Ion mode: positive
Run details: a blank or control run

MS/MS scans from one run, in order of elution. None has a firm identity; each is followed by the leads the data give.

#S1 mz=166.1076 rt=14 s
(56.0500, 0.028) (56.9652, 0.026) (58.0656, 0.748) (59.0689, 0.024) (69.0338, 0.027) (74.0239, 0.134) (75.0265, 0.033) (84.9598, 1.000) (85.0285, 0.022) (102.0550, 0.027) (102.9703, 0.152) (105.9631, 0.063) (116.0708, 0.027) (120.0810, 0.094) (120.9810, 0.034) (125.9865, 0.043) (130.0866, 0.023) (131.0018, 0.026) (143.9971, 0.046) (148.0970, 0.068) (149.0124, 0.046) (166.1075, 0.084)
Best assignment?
Ion formula probably C6H16NO4+. Much of the strong signal is not assigned to this ion.

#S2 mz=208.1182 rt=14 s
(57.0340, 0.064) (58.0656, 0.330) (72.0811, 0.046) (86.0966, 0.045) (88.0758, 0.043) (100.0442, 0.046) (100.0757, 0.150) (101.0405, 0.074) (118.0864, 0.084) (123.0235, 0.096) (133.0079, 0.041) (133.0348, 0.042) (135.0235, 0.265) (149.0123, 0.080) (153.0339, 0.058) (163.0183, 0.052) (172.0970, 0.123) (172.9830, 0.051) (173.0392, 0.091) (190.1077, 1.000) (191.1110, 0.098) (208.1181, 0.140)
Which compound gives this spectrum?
Likely formula C8H17NO5 ([M+H]+, ion C8H18NO5+). (p = 0.77).
Peaks: m/z 208.1181 C8H18NO5+ precursor; m/z 190.1077 C8H16NO4+; m/z 172.0970 C8H14NO3+; m/z 118.0864 C5H12NO2+; m/z 100.0757 C5H10NO+; m/z 88.0758 C4H10NO+; m/z 86.0966 C5H12N+; m/z 72.0811 C4H10N+; m/z 58.0656 C3H8N+; m/z 57.0340 C3H5O+

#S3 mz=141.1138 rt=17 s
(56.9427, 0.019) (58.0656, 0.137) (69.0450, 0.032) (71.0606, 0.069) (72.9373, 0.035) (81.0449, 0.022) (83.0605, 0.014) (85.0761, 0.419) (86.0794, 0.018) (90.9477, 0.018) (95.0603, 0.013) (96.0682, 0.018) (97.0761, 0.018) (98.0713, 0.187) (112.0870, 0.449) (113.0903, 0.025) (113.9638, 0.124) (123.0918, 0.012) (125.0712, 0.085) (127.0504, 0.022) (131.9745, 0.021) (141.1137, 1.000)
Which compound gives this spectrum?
Likely Methenamine, C1N2CN3CN1CN(C2)C3 (C6H12N4, [M+H]+). Likely class: Diazinanes. (p = 0.87).
Candidates for C6H12N4 [M+H]+, with the chance of each: Methenamine, C1N2CN3CN1CN(C2)C3 87%; something else 13%
Peaks: m/z 141.1137 C6H13N4+ precursor; m/z 112.0870 C5H10N3+; m/z 98.0713 C4H8N3+; m/z 85.0761 C4H9N2+; m/z 81.0449 C4H5N2+; m/z 71.0606 C3H7N2+; m/z 69.0450 C3H5N2+; m/z 58.0656 C3H8N+

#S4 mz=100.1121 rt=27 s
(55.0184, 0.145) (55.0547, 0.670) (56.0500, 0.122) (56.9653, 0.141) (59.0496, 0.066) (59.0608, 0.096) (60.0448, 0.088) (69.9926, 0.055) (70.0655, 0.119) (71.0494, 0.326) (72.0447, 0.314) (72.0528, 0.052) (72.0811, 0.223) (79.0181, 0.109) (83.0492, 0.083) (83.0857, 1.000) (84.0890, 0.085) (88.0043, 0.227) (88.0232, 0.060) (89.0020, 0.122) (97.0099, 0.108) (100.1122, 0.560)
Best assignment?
Likely formula C6H13N ([M+H]+, ion C6H14N+). Likely class: Organonitrogen compounds. (p = 0.79).
Candidates for C6H13N [M+H]+, with the chance of each: Cyclohexylamine, NC1CCCCC1 27%; something else 73%
Peaks: m/z 100.1122 C6H14N+ precursor; m/z 83.0857 C6H11+; m/z 72.0811 C4H10N+; m/z 70.0655 C4H8N+; m/z 56.0500 C3H6N+; m/z 55.0547 C4H7+

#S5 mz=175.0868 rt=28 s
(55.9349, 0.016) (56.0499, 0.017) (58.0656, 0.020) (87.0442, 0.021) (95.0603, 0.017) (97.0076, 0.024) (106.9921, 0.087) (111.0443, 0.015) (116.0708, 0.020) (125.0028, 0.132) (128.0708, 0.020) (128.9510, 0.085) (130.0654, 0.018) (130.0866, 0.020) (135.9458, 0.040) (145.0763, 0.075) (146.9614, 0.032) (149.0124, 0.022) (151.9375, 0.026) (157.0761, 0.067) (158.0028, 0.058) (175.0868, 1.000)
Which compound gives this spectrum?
Ion formula probably C10H11N2O+. The call may need more than this one scan.

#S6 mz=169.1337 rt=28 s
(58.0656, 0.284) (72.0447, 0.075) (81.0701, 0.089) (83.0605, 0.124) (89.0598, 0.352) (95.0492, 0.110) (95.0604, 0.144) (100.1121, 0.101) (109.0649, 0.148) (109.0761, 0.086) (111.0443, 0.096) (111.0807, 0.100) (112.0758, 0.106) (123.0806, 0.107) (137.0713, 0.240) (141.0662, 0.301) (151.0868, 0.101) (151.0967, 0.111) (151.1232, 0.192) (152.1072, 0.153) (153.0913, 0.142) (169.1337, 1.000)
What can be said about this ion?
Likely formula C9H16N2O ([M+H]+, ion C9H17N2O+). (p = 0.78).
Candidates for C9H16N2O [M+H]+, with the chance of each: 2,2,5,5-tetramethyl-2,5-dihydro-1H-pyrrole-3-carboxamide, CC1(C)C=C(C(N)=O)C(C)(C)N1 13%; 2-methyl-2,8-diazaspiro[4.5]decan-3-one, CN1CC2(CCNCC2)CC1=O 3%; 2-(3,4-dihydro-2H-pyran-2-yl)-1,3-diazinane, C1=COC(C2NCCCN2)CC1 3%; something else 81%
Peaks: m/z 169.1337 C9H17N2O+ precursor; m/z 152.1072 C9H14NO+; m/z 151.1232 C9H15N2+; m/z 123.0806 C8H11O+; m/z 112.0758 C6H10NO+; m/z 111.0807 C7H11O+; m/z 109.0761 C6H9N2+; m/z 109.0649 C7H9O+; m/z 100.1121 C6H14N+; m/z 95.0604 C5H7N2+; m/z 95.0492 C6H7O+; m/z 83.0605 C4H7N2+; m/z 81.0701 C6H9+; m/z 72.0447 C3H6NO+; m/z 58.0656 C3H8N+

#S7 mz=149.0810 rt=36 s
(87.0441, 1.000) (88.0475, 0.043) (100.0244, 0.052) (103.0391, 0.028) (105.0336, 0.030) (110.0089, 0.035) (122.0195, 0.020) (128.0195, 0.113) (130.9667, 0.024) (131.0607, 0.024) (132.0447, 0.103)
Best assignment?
Likely formula C6H12O4 ([M+H]+, ion C6H13O4+). (p = 0.83).
Peaks: m/z 87.0441 C4H7O2+

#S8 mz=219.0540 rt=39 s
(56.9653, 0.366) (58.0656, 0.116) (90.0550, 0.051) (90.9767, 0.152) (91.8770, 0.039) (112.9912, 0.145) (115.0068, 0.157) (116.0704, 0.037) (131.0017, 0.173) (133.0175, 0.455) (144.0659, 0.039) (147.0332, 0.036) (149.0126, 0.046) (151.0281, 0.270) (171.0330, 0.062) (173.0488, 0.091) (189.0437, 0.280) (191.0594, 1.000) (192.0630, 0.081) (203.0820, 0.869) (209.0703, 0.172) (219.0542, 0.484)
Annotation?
Likely calcium adduct ion: CaC7H15O5+. (p = 0.96)

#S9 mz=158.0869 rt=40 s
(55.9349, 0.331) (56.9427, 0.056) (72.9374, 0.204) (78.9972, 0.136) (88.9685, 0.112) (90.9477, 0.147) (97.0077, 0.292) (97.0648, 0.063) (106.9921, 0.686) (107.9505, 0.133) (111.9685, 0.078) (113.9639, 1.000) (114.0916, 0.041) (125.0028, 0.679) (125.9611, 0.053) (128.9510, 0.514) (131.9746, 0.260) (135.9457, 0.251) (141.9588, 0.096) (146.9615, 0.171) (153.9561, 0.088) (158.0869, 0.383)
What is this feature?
Ion formula probably C6H14NaO3+. What was isolated is the M+1 isotope of that ion.

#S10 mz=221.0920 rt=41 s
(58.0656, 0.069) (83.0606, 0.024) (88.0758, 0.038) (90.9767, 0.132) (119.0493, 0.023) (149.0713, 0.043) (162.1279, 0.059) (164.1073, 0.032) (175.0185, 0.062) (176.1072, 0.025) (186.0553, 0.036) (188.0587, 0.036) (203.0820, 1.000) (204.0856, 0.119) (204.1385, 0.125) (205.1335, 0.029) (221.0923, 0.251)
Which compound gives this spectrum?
Likely formula C11H12N2O3 ([M+H]+, ion C11H13N2O3+). (p = 0.76).
Peaks: m/z 221.0923 C11H13N2O3+ precursor; m/z 203.0820 C11H11N2O2+; m/z 149.0713 C8H9N2O+; m/z 58.0656 C3H8N+

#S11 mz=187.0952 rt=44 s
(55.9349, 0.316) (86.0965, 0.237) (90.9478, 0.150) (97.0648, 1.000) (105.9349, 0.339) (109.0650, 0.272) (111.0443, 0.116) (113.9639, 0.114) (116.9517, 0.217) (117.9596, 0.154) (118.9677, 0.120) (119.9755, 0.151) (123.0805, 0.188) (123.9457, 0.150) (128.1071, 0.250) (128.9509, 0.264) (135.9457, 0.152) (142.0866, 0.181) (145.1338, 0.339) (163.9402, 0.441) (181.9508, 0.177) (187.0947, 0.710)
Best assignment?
Small ions: 142.0866 C7H12NO2+, 123.0805 C8H11O+, 111.0443 C6H7O2+, 109.0650 C7H9O+, 97.0648 C6H9O+. No confident formula. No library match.

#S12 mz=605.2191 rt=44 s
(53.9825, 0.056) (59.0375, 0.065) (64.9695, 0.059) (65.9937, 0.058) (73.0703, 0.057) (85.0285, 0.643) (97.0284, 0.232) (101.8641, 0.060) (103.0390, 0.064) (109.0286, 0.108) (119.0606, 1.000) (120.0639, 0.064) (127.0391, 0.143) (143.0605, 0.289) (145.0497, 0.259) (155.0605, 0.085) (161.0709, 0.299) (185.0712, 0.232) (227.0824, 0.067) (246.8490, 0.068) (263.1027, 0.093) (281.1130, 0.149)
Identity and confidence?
Precursor loses C12H20O10 to 281.1130. Small ions: 143.0605 C9H7N2+, 127.0391 C6H7O3+, 119.0606 C7H7N2+, 109.0286 C6H5O2+, 103.0390 C4H7O3+, 97.0284 C5H5O2+, 85.0285 C4H5O2+. Tentative formulas, best first: C25H37N2O15+ 0.39. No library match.

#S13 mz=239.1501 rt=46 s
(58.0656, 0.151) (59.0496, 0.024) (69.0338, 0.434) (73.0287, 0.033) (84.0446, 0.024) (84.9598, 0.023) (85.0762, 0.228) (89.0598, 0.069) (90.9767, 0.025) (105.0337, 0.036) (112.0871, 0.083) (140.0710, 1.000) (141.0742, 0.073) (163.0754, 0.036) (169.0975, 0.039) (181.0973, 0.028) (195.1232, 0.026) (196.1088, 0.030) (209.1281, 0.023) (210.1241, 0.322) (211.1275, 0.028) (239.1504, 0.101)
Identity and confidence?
Ion formula probably C10H23O6+. This scan alone may not settle the call. Much of the strong signal is not assigned to this ion.

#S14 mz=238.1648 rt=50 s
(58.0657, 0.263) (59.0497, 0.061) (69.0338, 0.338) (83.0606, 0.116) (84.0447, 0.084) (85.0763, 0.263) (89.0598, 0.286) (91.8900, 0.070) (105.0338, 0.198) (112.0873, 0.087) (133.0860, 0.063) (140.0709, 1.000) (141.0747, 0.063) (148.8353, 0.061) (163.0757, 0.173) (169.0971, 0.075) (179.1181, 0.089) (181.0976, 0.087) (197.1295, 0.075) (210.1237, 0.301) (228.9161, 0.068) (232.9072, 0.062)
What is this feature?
Ion formula probably C10H24NO5+. Another ion of the same compound would help confirm this. (p = 0.58).
Peaks: m/z 140.0709 C7H10NO2+; m/z 133.0860 C6H13O3+; m/z 105.0338 C7H5O+; m/z 89.0598 C4H9O2+; m/z 84.0447 C4H6NO+; m/z 69.0338 C4H5O+; m/z 59.0497 C3H7O+; m/z 58.0657 C3H8N+

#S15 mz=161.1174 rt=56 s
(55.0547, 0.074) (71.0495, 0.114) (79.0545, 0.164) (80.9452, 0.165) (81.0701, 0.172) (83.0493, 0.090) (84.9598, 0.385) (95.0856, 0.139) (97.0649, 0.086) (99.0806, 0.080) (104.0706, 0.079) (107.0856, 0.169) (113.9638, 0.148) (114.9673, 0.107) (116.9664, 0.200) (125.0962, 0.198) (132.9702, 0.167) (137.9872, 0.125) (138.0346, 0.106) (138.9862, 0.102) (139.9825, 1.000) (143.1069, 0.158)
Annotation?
Ion formula probably C8H17O3+. Much of the strong signal is not assigned to this ion.

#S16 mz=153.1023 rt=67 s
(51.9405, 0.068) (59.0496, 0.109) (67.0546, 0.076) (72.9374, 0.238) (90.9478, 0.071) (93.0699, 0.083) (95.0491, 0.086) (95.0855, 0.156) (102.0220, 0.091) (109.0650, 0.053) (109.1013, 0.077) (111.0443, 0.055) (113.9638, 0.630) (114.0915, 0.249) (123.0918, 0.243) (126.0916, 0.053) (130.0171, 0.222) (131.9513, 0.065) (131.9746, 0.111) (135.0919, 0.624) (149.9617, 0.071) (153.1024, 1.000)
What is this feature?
Ion formula C8H13N2O+; adduct and structure open.

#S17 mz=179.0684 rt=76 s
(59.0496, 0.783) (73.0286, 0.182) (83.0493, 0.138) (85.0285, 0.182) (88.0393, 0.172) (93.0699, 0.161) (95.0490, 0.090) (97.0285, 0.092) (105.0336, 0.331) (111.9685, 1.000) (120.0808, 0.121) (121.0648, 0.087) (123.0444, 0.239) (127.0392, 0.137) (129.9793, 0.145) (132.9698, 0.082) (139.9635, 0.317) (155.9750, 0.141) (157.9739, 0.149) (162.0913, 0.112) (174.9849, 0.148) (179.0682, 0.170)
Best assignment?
Small ions: 127.0392 C6H7O3+, 123.0444 C7H7O2+, 121.0648 C8H9O+, 97.0285 C5H5O2+, 93.0699 C7H9+, 85.0285 C4H5O2+, 83.0493 C5H7O+, 73.0286 C3H5O2+, 59.0496 C3H7O+. No confident formula. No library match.

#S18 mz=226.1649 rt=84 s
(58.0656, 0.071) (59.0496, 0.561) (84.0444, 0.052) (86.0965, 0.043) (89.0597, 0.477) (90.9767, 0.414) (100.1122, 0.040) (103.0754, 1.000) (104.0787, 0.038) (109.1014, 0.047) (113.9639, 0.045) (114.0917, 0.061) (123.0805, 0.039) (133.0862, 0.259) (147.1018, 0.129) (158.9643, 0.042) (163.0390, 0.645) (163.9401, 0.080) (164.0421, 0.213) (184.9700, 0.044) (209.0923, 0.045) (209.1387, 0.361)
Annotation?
[M+NH4]+ of C9H20O5; a weak lead is COCCOCCOCCOCCO or something close to it. Likely class: Organooxygen compounds. (p = 0.53).
Candidates for C9H20O5 [M+NH4]+, with the chance of each: COCCOCCOCCOCCO 42%; something else 58%
Peaks: m/z 209.1387 C9H21O5+; m/z 147.1018 C7H15O3+; m/z 133.0862 C6H13O3+; m/z 109.1014 C8H13+; m/z 103.0754 C5H11O2+; m/z 89.0597 C4H9O2+; m/z 59.0496 C3H7O+

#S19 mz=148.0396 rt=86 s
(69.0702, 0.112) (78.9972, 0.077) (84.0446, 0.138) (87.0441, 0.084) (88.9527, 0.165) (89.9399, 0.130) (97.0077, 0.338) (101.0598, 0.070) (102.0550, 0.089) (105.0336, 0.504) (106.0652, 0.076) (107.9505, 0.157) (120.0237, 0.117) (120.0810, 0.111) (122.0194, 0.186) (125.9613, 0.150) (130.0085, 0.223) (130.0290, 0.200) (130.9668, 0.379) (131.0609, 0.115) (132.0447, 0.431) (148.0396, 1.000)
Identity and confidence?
Likely formula C8H5NO2 ([M+H]+, ion C8H6NO2+).

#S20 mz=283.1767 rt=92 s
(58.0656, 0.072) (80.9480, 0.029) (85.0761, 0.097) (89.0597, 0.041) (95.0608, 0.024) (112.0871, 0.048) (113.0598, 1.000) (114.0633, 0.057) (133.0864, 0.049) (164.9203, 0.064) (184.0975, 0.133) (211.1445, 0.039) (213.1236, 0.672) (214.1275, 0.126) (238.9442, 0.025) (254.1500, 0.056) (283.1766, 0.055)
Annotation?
Ion formula probably C13H23N4O3+. (p = 0.51).
Peaks: m/z 283.1766 C13H23N4O3+ precursor; m/z 254.1500 C12H20N3O3+; m/z 213.1236 C10H17N2O3+; m/z 184.0975 C9H14NO3+; m/z 113.0598 C6H9O2+; m/z 112.0871 C5H10N3+; m/z 85.0761 C4H9N2+; m/z 58.0656 C3H8N+

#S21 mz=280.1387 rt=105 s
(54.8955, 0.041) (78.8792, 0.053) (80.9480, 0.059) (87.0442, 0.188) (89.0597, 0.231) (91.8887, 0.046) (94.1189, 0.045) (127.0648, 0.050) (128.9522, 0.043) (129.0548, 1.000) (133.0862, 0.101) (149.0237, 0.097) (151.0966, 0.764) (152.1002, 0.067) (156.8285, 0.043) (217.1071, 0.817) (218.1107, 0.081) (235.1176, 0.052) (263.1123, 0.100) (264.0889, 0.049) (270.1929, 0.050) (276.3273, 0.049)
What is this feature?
Ion formula probably C11H22NO7+. (p = 0.88).
Peaks: m/z 263.1123 C11H19O7+; m/z 235.1176 C10H19O6+; m/z 217.1071 C10H17O5+; m/z 151.0966 C6H15O4+; m/z 149.0237 C8H5O3+; m/z 133.0862 C6H13O3+; m/z 129.0548 C6H9O3+; m/z 89.0597 C4H9O2+; m/z 87.0442 C4H7O2+

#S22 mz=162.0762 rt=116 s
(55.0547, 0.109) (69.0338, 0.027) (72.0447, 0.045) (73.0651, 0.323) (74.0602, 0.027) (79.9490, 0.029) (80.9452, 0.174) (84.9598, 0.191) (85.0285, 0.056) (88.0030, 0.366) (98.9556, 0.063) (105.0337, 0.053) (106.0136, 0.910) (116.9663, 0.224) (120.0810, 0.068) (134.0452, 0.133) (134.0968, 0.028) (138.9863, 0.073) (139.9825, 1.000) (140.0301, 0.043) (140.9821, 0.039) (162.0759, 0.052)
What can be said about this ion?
Likely formula C6H11NO4 ([M+H]+, ion C6H12NO4+). (p = 0.93).
Peaks: m/z 162.0759 C6H12NO4+ precursor; m/z 134.0452 C4H8NO4+; m/z 106.0136 C2H4NO4+; m/z 88.0030 C2H2NO3+; m/z 85.0285 C4H5O2+; m/z 73.0651 C4H9O+; m/z 72.0447 C3H6NO+; m/z 55.0547 C4H7+
